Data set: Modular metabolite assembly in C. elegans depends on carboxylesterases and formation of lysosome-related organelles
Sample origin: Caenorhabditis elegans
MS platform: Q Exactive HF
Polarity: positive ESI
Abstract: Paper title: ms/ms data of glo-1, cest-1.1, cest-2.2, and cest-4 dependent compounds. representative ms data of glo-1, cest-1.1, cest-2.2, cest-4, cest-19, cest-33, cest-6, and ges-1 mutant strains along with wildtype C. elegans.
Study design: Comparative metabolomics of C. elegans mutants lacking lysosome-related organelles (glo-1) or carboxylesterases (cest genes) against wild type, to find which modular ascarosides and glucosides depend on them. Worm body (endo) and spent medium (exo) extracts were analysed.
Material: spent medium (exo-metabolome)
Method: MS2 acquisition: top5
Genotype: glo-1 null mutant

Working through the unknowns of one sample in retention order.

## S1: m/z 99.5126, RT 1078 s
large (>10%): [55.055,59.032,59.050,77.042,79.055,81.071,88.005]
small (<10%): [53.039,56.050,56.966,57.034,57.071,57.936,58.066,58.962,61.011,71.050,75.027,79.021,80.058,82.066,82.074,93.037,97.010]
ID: Unassigned.

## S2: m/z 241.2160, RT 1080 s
large (>10%): [55.055 [C4H7+],57.071 [C4H9+],67.055 [C5H7+],69.071 [C5H9+],71.086 [C5H11+],81.070 [C6H9+],83.086 [C6H11+],85.102 [C6H13+],93.070 [C7H9+],95.086 [C7H11+],97.065 [C6H9O+],97.102 [C7H13+],107.086 [C8H11+],109.102 [C8H13+],111.081 [C7H11O+],111.117 [C8H15+],121.101 [C9H13+],123.117 [C9H15+],125.096 [C8H13O+],135.117,139.112 [C9H15O+],149.133,191.180 [C14H23+],209.190 [C14H25O+]]
small (<10%): [79.055 [C6H7+],87.045 [C4H7O2+],125.133 [C9H17+],153.127 [C10H17O+]]
ID: Ion C15H29O2+, likely [M+H]+ of C15H28O2; structure open.

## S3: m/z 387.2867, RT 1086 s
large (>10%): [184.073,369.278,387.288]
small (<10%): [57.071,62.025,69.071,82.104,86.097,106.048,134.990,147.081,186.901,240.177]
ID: Neutral losses: H2O to 369.278. Low-mass fragments fit 86.097 C5H12N+.

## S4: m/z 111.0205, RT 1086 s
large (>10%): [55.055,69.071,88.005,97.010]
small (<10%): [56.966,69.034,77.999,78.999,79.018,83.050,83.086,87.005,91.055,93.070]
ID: Not annotated.

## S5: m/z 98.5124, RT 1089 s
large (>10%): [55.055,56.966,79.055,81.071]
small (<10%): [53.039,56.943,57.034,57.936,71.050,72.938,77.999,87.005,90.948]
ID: Not annotated.

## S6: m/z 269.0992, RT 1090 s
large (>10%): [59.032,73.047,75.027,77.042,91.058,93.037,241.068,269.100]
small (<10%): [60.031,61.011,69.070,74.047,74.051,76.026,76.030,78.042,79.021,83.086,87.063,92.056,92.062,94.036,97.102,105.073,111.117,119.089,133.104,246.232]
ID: Neutral losses: C2H4 to 241.068. Low-mass fragments fit 111.117 C8H15+, 97.102 C7H13+, 83.086 C6H11+, 69.070 C5H9+.

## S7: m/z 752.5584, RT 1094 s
large (>10%): [67.055 [C5H7+],69.071 [C5H9+],79.055 [C6H7+],81.071 [C6H9+],91.055 [C7H7+],93.070 [C7H9+],95.086 [C7H11+],105.070 [C8H9+],107.086 [C8H11+],109.102 [C8H13+],119.086 [C9H11+],121.101 [C9H13+],133.101 [C10H13+],135.117 [C10H15+],184.073 [C5H15NO4P+],294.316,361.274,392.293 [C24H40O4+•]]
small (<10%): [55.055 [C4H7+],57.034 [C3H5O+],57.071 [C4H9+],71.086 [C5H11+],83.086 [C6H11+],97.065 [C6H9O+],131.086 [C10H11+],147.117 [C11H15+],149.133 [C11H17+],161.133 [C12H17+]]
ID: Ion formula C43H79NO7P+; adduct and structure open.

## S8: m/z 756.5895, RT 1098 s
large (>10%): [57.034 [C3H5O+],57.071 [C4H9+],71.086 [C5H11+],81.071 [C6H9+],83.086 [C6H11+],85.102 [C6H13+],95.086 [C7H11+],97.102 [C7H13+],184.074 [C5H15NO4P+]]
small (<10%): [55.055 [C4H7+],67.055 [C5H7+],69.071 [C5H9+],79.055 [C6H7+],86.097,93.070 [C7H9+],98.985 [H4O4P+],99.117 [C7H15+],107.086 [C8H11+],109.102 [C8H13+],123.117 [C9H15+],135.116 [C10H15+],146.982,156.109,332.296 [C22H38NO+],364.989,615.536 [C40H71O4+]]
ID: Tentative composition C43H83NO7P+. This spectrum alone may not be enough to confirm it.

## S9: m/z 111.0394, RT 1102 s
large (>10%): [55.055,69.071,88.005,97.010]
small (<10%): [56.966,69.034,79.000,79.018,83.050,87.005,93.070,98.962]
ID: Not annotated.

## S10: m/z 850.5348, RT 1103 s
large (>10%): [86.097 [C5H12N+],146.982 [C2H5NaO4P+],184.073,667.471]
small (<10%): [67.055,79.055 [C6H7+],81.070 [C6H9+],91.055 [C7H7+],92.030,93.070 [C7H9+],95.086 [C7H11+],105.070,107.086,109.102,117.070,119.086 [C9H11+],121.101,131.086,133.102,145.101,161.133,361.273,489.238]
ID: Ion C48H78NNaO8P+, likely [M+Na]+ of C48H78NO8P; structure open.

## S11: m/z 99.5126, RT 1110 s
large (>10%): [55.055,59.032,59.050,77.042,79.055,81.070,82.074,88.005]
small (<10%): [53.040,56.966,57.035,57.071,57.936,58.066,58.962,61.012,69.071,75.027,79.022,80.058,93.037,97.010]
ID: Unassigned.

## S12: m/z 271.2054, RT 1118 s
large (>10%): [147.080 [C10H11O+],155.086 [C12H11+],211.148 [C16H19+],229.159 [C16H21O+],253.195 [C19H25+],271.206 [C19H27O+ precursor]]
small (<10%): [75.044,93.055,107.071,109.102 [C8H13+],189.128 [C13H17O+]]
ID: Ion C19H27O+, likely [M+H]+ of C19H26O; structure open.
Possible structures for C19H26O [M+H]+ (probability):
  0.16 CC(C)c1ccc2c(c1)C(=O)CC1C(C)CCCC21C (in silico)
  0.07 CC(C)c1ccc2c(c1)C(=O)C1C(C)(C)CCCC21C
  0.77 not listed

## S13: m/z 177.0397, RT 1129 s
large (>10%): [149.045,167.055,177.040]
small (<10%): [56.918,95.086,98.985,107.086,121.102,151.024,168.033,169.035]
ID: Reads as siloxane background ion.

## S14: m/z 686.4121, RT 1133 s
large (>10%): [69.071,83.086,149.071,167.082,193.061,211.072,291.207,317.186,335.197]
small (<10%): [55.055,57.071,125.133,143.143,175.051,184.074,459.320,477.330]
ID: Low-mass fragments fit 149.071 C8H9N2O+, 125.133 C9H17+, 83.086 C6H11+, 69.071 C5H9+.

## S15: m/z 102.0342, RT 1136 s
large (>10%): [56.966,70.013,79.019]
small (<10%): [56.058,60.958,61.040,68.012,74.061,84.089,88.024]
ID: Not annotated.

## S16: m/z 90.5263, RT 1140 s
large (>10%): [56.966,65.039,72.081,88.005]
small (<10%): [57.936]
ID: No confident match or formula.

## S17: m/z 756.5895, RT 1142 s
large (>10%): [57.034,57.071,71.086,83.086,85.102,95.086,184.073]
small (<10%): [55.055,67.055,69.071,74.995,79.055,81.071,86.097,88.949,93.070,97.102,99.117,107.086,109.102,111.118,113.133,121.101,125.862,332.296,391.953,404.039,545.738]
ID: Low-mass fragments fit 109.102 C8H13+, 107.086 C8H11+, 99.117 C7H15+, 95.086 C7H11+, 93.070 C7H9+, 85.102 C6H13+, 83.086 C6H11+, 81.071 C6H9+, 71.086 C5H11+, 69.071 C5H9+, 67.055 C5H7+.

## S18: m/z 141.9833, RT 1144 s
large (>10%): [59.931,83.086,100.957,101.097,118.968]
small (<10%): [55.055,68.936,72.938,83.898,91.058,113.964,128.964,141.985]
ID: Reads as inorganic or metal-containing ion.

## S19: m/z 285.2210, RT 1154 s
large (>10%): [123.117 [C9H15+],147.081 [C10H11O+],243.174,285.221 [C20H29O+ precursor]]
small (<10%): [66.045,73.043,83.086 [C6H11+],155.087 [C12H11+],197.133 [C15H17+],225.163,244.252,267.214,270.872]
ID: Tentative composition C20H29O+. This ion alone may not settle the call.
